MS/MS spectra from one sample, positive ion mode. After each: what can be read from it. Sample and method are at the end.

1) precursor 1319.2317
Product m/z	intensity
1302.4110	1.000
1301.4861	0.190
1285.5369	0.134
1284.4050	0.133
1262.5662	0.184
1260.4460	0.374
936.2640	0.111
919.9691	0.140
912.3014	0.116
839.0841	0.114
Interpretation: Ion formula probably C90H160NO4+. Another ion of the same compound would help confirm this. Some main peaks are unassigned, so the spectrum may be mixed. It comes off at 72.8 min.

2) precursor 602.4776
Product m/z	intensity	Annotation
149.1322	0.121	C11H17+
135.1168	0.143	C10H15+
123.1166	0.186	C9H15+
121.1012	0.226	C9H13+
109.1010	0.362	C8H13+
107.0851	0.129	C8H11+
100.1121	1.000	C6H14N+
97.1014	0.129	C7H13+
95.0856	0.341	C7H11+
93.0699	0.114	C7H9+
Interpretation: Ion formula probably C37H64NO5+. A better scan would help confirm this. It comes off at 74.2 min.

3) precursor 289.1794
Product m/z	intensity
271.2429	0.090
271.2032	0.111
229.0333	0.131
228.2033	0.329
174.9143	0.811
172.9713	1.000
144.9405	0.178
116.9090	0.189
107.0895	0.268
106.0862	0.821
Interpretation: Ion formula probably C18H25O3+. A better scan would help confirm this. Some main peaks are unassigned, so the spectrum may be mixed. It comes off at 74.3 min.

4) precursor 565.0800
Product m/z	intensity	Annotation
310.3102	0.732
309.3249	0.198
299.3105	0.193
282.2797	0.546
137.1322	0.264	C10H17+
123.1164	0.528	C9H15+
109.1009	0.586	C8H13+
100.1119	1.000	C6H14N+
97.1013	0.417	C7H13+
95.0854	0.692	C7H11+
Interpretation: [M+H]+ of C16H26N2O16P2; a weak lead is dTDP-D-glucose, Cc1cn(C2CC(O)C(COP(=O)(O)OP(=O)(O)OC3OC(CO)C(O)C(O)C3O)O2)c(=O)[nH]c1=O or something close to it. A better scan would help confirm this. It comes off at 74.1 min.
Candidates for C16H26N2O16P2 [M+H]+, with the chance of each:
  dTDP-D-glucose, Cc1cn(C2CC(O)C(COP(=O)(O)OP(=O)(O)OC3OC(CO)C(O)C(O)C3O)O2)c(=O)[nH]c1=O (0.54)
  none of these (0.46)

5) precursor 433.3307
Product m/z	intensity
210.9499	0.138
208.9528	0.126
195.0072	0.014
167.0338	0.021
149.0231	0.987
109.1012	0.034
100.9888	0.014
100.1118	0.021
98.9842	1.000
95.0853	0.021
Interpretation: Ion formula probably C27H45O4+. Some main peaks are unassigned, so the spectrum may be mixed. It comes off at 73.5 min.

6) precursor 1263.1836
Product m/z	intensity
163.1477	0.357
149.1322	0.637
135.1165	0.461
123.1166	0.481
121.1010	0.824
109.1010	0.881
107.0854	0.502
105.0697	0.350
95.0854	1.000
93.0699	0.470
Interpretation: Small ions: 163.1477 C12H19+, 149.1322 C11H17+, 135.1165 C10H15+, 123.1166 C9H15+, 121.1010 C9H13+, 109.1010 C8H13+, 107.0854 C8H11+, 105.0697 C8H9+, 95.0854 C7H11+, 93.0699 C7H9+. It comes off at 74.5 min.

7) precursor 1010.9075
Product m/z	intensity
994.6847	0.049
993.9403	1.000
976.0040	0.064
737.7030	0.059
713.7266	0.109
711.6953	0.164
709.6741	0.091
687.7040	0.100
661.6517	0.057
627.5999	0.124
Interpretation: Ion formula probably C65H120NO6+. Some main peaks are unassigned, so the spectrum may be mixed. It comes off at 72.6 min.

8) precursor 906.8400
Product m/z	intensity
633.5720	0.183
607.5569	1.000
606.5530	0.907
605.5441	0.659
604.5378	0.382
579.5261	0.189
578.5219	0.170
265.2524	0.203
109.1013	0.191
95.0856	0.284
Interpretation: Ion formula probably C57H110NO6+. The selected precursor is its M+2 isotope peak. It comes off at 71.5 min.

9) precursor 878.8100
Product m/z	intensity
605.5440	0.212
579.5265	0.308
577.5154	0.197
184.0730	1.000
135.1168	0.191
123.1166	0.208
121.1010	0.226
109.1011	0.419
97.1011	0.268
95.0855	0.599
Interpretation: Small ions: 135.1168 C10H15+, 123.1166 C9H15+, 121.1010 C9H13+, 109.1011 C8H13+, 97.1011 C7H13+, 95.0855 C7H11+. It comes off at 73.7 min.

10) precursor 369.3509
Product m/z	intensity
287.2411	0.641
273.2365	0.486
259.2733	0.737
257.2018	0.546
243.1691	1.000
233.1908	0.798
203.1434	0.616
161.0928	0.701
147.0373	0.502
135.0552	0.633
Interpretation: Ion formula C27H45+; adduct and structure open. A better scan would help confirm this. Some main peaks are unassigned, so the spectrum may be mixed. It comes off at 73.3 min.

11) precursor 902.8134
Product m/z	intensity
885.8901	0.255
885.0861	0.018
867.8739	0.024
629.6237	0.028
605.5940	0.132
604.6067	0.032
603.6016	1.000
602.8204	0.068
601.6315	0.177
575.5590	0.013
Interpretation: Ion formula probably C57H108NO6+. A better scan would help confirm this. It comes off at 73.8 min.

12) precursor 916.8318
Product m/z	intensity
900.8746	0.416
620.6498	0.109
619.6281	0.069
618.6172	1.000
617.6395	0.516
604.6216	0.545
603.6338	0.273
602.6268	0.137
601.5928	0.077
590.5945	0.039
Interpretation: Ion formula probably C58H110NO6+. It comes off at 71.3 min.

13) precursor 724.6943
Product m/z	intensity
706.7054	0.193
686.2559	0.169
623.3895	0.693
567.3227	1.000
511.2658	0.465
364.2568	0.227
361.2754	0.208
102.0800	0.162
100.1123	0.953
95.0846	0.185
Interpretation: Ion formula probably C49H90NO2+. A better scan would help confirm this. It comes off at 74.6 min.

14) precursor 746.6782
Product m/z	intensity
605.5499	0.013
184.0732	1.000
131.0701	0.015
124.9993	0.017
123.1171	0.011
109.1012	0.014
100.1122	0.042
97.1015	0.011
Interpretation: Candidate ion formulas, none certain: C44H93NO5P+ (score 0.13, explains 100%). It comes off at 73.2 min.

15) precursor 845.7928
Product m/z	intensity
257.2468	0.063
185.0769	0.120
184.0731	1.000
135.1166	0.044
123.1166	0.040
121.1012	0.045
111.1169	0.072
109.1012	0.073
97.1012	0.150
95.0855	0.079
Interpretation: Small ions: 111.1169 C8H15+, 109.1012 C8H13+, 97.1012 C7H13+, 95.0855 C7H11+. It comes off at 72.2 min.

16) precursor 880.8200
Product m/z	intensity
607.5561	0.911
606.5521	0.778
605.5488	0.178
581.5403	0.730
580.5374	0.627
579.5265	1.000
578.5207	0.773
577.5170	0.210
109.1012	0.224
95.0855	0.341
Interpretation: Ion formula probably C55H108NO6+. The selected precursor is its M+2 isotope peak. It comes off at 71.8 min.

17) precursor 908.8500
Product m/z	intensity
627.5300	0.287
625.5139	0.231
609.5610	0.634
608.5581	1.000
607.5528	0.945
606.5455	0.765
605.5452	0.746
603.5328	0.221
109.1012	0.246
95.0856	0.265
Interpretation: Small ions: 109.1012 C8H13+, 95.0856 C7H11+. It comes off at 71.8 min.

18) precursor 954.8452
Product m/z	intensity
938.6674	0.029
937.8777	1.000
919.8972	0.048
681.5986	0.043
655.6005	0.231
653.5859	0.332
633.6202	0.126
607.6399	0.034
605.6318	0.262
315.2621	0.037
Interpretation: Ion formula probably C61H112NO6+. A better scan would help confirm this. Some main peaks are unassigned, so the spectrum may be mixed. It comes off at 71.5 min.

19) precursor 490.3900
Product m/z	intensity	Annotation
169.0867	0.028
123.1168	0.035
123.0802	0.043	C8H11O+
115.0750	0.026
113.0591	0.035
109.1012	0.033
100.1121	1.000	C6H14N+
99.0437	0.030
97.0650	0.044	C6H9O+
95.0851	0.031
Interpretation: Ion formula probably C30H52NO4+. A better scan would help confirm this. It comes off at 74.4 min.

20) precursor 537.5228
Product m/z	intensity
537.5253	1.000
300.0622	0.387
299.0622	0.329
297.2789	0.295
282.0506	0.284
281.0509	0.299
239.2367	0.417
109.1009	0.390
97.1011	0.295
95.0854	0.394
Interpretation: Small ions: 109.1009 C8H13+, 97.1011 C7H13+, 95.0854 C7H11+. It comes off at 72.2 min.

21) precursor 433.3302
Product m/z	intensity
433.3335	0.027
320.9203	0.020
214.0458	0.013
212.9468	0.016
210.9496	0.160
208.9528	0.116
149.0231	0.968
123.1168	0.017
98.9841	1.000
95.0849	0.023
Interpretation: Ion formula probably C27H45O4+. Some main peaks are unassigned, so the spectrum may be mixed. It comes off at 74.6 min.

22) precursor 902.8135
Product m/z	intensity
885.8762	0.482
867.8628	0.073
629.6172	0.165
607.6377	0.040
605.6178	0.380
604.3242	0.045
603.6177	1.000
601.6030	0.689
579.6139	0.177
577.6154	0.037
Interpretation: Ion formula C57H108NO6+; adduct and structure open. It comes off at 71.4 min.

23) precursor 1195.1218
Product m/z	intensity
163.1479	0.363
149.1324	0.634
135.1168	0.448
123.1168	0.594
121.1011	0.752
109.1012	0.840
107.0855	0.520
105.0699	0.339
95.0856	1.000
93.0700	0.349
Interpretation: Small ions: 163.1479 C12H19+, 149.1324 C11H17+, 135.1168 C10H15+, 123.1168 C9H15+, 121.1011 C9H13+, 109.1012 C8H13+, 107.0855 C8H11+, 105.0699 C8H9+, 95.0856 C7H11+, 93.0700 C7H9+. It comes off at 73.9 min.

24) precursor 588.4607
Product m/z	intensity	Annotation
570.5309	0.062
142.1216	0.042	C8H16NO+
137.0956	0.041	C9H13O+
123.1161	0.054	C9H15+
123.0804	0.090	C8H11O+
121.1011	0.052	C9H13+
109.1007	0.049	C8H13+
107.0852	0.039
100.1120	1.000	C6H14N+
95.0858	0.068	C7H11+
Interpretation: Ion formula probably C36H62NO5+. A better scan would help confirm this. It comes off at 73.8 min.

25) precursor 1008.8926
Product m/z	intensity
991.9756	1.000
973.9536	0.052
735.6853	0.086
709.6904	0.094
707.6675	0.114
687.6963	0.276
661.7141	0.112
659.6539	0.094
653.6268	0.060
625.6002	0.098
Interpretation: Ion formula probably C65H118NO6+. Some main peaks are unassigned, so the spectrum may be mixed. It comes off at 72.2 min.

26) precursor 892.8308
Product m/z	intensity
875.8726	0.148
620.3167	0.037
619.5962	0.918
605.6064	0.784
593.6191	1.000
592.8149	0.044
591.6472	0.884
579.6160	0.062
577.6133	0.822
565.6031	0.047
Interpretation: Ion formula probably C56H110NO6+. A better scan would help confirm this. It comes off at 71.9 min.

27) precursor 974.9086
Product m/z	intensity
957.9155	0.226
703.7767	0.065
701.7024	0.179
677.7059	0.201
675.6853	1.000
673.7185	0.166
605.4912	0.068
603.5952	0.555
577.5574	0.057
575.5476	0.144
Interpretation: Ion formula probably C62H120NO6+. It comes off at 73.3 min.

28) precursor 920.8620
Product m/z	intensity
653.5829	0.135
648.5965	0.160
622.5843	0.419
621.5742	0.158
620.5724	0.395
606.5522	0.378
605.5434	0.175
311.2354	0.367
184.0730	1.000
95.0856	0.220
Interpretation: Small ions: 95.0856 C7H11+. It comes off at 72.6 min.

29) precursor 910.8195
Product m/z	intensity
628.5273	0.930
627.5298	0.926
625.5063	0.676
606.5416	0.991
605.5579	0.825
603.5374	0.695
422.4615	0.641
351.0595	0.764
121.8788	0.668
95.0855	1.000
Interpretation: Ion formula probably C59H108NO5+. A better scan would help confirm this. It comes off at 71.3 min.

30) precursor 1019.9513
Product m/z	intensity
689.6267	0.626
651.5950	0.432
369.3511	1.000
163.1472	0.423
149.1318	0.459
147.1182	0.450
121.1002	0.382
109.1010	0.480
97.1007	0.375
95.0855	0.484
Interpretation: Small ions: 149.1318 C11H17+, 109.1010 C8H13+, 97.1007 C7H13+, 95.0855 C7H11+. It comes off at 73.0 min.

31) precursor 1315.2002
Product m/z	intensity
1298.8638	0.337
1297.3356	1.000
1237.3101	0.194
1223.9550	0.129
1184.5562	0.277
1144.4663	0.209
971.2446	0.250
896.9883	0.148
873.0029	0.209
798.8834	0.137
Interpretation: Ion formula probably C90H156NO4+. Another ion of the same compound would help confirm this. Some main peaks are unassigned, so the spectrum may be mixed. It comes off at 72.1 min.

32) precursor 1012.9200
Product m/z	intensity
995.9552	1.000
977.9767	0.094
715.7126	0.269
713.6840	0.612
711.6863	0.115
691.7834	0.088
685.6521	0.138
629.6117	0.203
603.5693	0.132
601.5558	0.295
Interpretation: Ion formula probably C65H122NO6+. A better scan would help confirm this. It comes off at 73.0 min.

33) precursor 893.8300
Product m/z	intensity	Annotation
876.8840	0.386
620.6429	0.406
619.6376	0.411	C42H83O2+
606.6161	0.437	C40H80NO2+
605.6141	0.453
594.6061	0.844
593.6367	1.000	C39H81N2O+
592.6237	0.632
578.5803	0.366
563.6331	0.543
Interpretation: Ion formula probably C55H109N2O6+. Another ion of the same compound would help confirm this. It comes off at 71.4 min.

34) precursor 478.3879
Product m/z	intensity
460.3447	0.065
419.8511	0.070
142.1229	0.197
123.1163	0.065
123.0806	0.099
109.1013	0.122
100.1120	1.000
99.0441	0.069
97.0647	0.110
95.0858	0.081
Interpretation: Candidate ion formulas, none certain: C29H52NO4+ (score 0.78, explains 80%). Under C29H52NO4+: fragments: 142.1229 C8H16NO+, 123.1163 C9H15+, 123.0806 C8H11O+, 109.1013 C8H13+, 100.1120 C6H14N+, 99.0441 C5H7O2+, 97.0647 C6H9O+, 95.0858 C7H11+. It comes off at 74.5 min.

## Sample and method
Organism: Mus musculus
Acquired on: LTQ Orbitrap Velos
Study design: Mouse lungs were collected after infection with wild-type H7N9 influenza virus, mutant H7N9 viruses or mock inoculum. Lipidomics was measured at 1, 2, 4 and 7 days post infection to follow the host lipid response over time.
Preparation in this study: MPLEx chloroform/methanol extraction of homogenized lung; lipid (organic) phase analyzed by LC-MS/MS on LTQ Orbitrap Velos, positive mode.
Sample metadata: time: 4 days; method: lipidomics LC-MS/MS positive mode, LTQ Orbitrap Velos; material: lung
Study: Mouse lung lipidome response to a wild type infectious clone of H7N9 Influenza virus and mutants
Keywords: omics, lipidomics, H7N9
MassIVE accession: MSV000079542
